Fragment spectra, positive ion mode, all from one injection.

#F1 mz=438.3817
57.071:2 71.086:3 89.060:100 133.086:46 151.096:6[C6H15O4+] 177.112:7 195.123:4 239.149:99[C10H23O6+] 421.354:11[C23H49O6+ loss of NH3] 438.379:3[precursor]
Likely formula C23H48O6 ([M+NH4]+, ion C23H52NO6+). This scan alone may not settle the call. Estimated probability 0.91. Retention time: 5.6 min.
Possible structures for C23H48O6 [M+NH4]+ (probability): 2-[2-[2-[2-(2-tridecoxyethoxy)ethoxy]ethoxy]ethoxy]ethanol, CCCCCCCCCCCCCOCCOCCOCCOCCOCCO (0.30); none of these (0.70)

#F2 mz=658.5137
67.055:2 81.071:2 87.045:7[C4H7O2+] 89.061:100[C4H9O2+] 133.086:47[C6H13O3+] 177.112:10[C8H17O4+] 459.282:45[C20H43O11+] 658.512:33[precursor]
Likely formula C33H68O11 ([M+NH4]+, ion C33H72NO11+). Likely class: Organooxygen compounds. Estimated probability 0.78. Retention time: 5.6 min.
Possible structures for C33H68O11 [M+NH4]+ (probability): C13-Alcohol-10-ethoxylate, CCCCCCCCCCCCCOCCOCCOCCOCCOCCOCCOCCOCCOCCOCCO (0.23); CCCCCCCCCCCC(C)OCCOCCOCCOCCOCCOCCOCCOCCOCCOCCO (0.20); CC(C)CCCCCCCCCCOCCOCCOCCOCCOCCOCCOCCOCCOCCOCCO (0.05); none of these (0.52)

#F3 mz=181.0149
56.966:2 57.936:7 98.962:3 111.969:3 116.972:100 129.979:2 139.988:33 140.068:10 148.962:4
Likely inorganic or metal-containing ion. Estimated probability 0.80. Retention time: 5.5 min.

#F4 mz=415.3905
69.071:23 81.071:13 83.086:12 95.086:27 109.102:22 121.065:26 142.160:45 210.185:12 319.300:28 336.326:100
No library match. Candidate ion formulas, none certain: C24H51N2O3+ 0.35. Small ions: 142.160 C9H20N+, 109.102 C8H13+, 95.086 C7H11+, 83.086 C6H11+, 81.071 C6H9+, 69.071 C5H9+. Retention time: 5.5 min.

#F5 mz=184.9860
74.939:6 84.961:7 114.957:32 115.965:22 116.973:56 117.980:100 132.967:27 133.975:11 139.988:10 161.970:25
Likely inorganic or metal-containing ion. Estimated probability 0.80. Retention time: 5.6 min.

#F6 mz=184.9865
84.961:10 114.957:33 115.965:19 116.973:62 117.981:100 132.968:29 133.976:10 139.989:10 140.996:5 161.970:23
Likely inorganic or metal-containing ion. Estimated probability 0.80. Retention time: 5.5 min.

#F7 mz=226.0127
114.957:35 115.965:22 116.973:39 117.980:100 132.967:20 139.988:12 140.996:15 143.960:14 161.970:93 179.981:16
Likely inorganic or metal-containing ion. Estimated probability 0.80. Retention time: 5.4 min.

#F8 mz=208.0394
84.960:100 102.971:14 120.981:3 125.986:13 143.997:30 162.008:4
Likely calcium adduct ion: CaC7H10N3O2+. Estimated probability 0.80. Retention time: 5.5 min.

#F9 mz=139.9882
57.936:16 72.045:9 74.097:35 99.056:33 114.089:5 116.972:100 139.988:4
Likely inorganic or metal-containing ion. This scan alone may not settle the call. Estimated probability 0.75. Retention time: 5.5 min.

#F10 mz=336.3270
57.071:53[C4H9+] 69.071:46[C5H9+] 71.086:36[C5H11+] 81.071:54[C6H9+] 89.061:100 95.086:60[C7H11+] 97.102:37[C7H13+] 151.097:71 319.296:62 336.326:76[precursor]
Tentative composition C22H42NO+. Estimated probability 0.87. Retention time: 5.5 min.

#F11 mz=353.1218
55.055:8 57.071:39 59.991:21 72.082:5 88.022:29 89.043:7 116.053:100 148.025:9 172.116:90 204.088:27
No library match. Formula: undetermined. Small ions: 72.082 C4H10N+, 57.071 C4H9+, 55.055 C4H7+. Retention time: 5.6 min.

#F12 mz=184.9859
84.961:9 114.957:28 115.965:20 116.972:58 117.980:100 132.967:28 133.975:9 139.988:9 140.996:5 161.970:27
Likely inorganic or metal-containing ion. Estimated probability 0.80. Retention time: 5.5 min.

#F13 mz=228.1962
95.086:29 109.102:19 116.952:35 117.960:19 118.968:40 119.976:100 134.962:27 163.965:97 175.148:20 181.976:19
Ion formula C13H26NO2+; adduct and structure open. This scan alone may not settle the call. Much of the strong signal is not assigned to this ion. Retention time: 5.5 min.

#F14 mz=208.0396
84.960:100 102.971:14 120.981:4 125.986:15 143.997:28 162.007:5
Likely calcium adduct ion: CaC7H10N3O2+. Estimated probability 0.80. Retention time: 5.4 min.

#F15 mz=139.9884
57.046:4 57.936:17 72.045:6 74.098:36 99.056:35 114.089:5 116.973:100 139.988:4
Likely inorganic or metal-containing ion. This scan alone may not settle the call. Estimated probability 0.78. Retention time: 5.6 min.

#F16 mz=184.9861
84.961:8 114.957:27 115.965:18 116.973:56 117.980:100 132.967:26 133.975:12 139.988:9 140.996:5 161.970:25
Likely inorganic or metal-containing ion. Estimated probability 0.80. Retention time: 5.6 min.

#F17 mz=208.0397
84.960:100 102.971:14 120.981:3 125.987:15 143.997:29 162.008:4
Likely inorganic or metal-containing ion. Estimated probability 0.80. Retention time: 5.5 min.

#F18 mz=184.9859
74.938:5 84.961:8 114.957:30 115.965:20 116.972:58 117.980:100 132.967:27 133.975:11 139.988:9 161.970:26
Likely inorganic or metal-containing ion. Estimated probability 0.80. Retention time: 5.5 min.

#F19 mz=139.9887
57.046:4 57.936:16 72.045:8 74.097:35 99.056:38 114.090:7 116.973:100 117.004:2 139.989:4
Likely inorganic or metal-containing ion. This scan alone may not settle the call. Estimated probability 0.76. Retention time: 5.5 min.

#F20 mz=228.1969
67.055:34[C5H7+] 81.071:44[C6H9+] 83.087:40[C6H11+] 95.087:100[C7H11+] 97.102:26[C7H13+] 109.102:61[C8H13+] 118.968:26 119.976:66 163.966:60 175.149:56[C13H19+ loss of 2 H2O + NH3]
Ion formula C13H26NO2+; adduct and structure open. This scan alone may not settle the call. Estimated probability 0.97. Retention time: 5.4 min.

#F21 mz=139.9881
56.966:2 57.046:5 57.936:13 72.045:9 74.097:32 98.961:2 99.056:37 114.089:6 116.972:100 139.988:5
Likely inorganic or metal-containing ion. This scan alone may not settle the call. Estimated probability 0.78. Retention time: 5.5 min.

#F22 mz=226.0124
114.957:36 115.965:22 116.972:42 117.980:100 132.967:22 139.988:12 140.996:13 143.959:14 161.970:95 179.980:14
Likely inorganic or metal-containing ion. Estimated probability 0.80. Retention time: 5.5 min.

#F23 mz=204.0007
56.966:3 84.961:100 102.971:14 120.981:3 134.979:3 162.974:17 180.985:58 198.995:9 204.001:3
Likely inorganic or metal-containing ion. Estimated probability 0.80. Retention time: 5.5 min.

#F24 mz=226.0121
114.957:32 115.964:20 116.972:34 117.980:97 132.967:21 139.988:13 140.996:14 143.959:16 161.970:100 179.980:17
Likely inorganic or metal-containing ion. Estimated probability 0.80. Retention time: 5.6 min.

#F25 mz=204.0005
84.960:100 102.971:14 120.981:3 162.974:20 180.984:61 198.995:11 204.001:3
Likely inorganic or metal-containing ion. Estimated probability 0.80. Retention time: 5.5 min.

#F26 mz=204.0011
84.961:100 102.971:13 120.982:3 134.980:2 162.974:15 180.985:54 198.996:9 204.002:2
Likely inorganic or metal-containing ion. Estimated probability 0.80. Retention time: 5.4 min.

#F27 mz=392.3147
81.019:13 94.027:4[C3H5NNaO+] 178.120:2 192.136:3 221.175:3 250.178:4[C13H25NNaO2+] 262.178:100[C14H25NNaO2+] 374.303:7[C22H41NNaO2+ loss of H2O] 392.314:53[precursor]
Likely formula C22H43NO3 ([M+Na]+, ion C22H43NNaO3+). Another ion of the same compound would help confirm this. Estimated probability 0.75. Retention time: 5.5 min.

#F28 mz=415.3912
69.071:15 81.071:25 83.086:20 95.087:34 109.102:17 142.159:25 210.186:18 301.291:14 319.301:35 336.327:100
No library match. Candidate ion formulas, none certain: C24H51N2O3+ 0.21. Small ions: 142.159 C9H20N+, 109.102 C8H13+, 95.087 C7H11+, 83.086 C6H11+, 81.071 C6H9+, 69.071 C5H9+. Retention time: 5.4 min.

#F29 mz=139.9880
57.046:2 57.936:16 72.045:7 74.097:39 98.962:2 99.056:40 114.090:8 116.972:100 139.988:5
Likely inorganic or metal-containing ion. This scan alone may not settle the call. Estimated probability 0.76. Retention time: 5.4 min.

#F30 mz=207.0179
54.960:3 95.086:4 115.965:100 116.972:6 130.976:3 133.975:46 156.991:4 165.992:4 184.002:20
Likely inorganic or metal-containing ion. This scan alone may not settle the call. Estimated probability 0.78. Retention time: 5.5 min.

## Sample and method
Species: Ficus exasperata
MS platform: Q Exactive
Study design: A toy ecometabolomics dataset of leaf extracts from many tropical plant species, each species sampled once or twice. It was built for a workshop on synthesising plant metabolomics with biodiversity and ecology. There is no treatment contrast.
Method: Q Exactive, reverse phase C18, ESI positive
Material: leaves
Extract: ethyl acetate (100%)
Data set: sdiv ecometabolomics toydataset
